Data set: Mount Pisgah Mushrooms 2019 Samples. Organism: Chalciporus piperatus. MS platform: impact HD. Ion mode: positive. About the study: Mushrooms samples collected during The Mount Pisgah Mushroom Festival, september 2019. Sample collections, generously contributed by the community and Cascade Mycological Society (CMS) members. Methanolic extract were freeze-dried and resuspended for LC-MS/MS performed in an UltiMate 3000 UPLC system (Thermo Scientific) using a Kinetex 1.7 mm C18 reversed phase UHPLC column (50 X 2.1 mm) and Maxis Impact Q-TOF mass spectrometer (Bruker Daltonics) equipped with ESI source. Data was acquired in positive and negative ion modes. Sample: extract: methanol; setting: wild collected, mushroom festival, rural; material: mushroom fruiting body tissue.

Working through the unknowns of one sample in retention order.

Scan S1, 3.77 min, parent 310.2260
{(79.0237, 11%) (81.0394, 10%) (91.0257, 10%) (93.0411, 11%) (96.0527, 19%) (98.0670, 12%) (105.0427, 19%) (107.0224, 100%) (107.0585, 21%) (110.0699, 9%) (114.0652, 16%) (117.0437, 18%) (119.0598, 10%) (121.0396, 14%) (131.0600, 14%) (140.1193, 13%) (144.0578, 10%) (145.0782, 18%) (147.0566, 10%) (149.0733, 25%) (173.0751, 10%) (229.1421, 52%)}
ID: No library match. No confident formula. Fragments with one fitting formula: 131.0600 C8H7N2+, 119.0598 C7H7N2+.

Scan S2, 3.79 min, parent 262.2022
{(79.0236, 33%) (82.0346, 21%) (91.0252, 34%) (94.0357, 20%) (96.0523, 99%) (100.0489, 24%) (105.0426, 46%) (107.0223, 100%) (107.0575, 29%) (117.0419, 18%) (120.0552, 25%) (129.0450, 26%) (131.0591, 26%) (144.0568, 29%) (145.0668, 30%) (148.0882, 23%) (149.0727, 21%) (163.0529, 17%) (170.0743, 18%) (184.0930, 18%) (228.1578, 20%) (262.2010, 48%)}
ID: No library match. No confident formula. Fragments with one fitting formula: 120.0552 C6H6N3+.

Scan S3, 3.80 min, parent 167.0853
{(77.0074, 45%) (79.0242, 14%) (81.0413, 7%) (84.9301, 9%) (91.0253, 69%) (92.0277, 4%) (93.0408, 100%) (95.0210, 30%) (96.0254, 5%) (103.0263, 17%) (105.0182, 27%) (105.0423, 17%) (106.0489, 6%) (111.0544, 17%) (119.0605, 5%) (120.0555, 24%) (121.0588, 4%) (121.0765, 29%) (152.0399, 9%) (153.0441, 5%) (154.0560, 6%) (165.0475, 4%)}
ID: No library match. No confident formula.
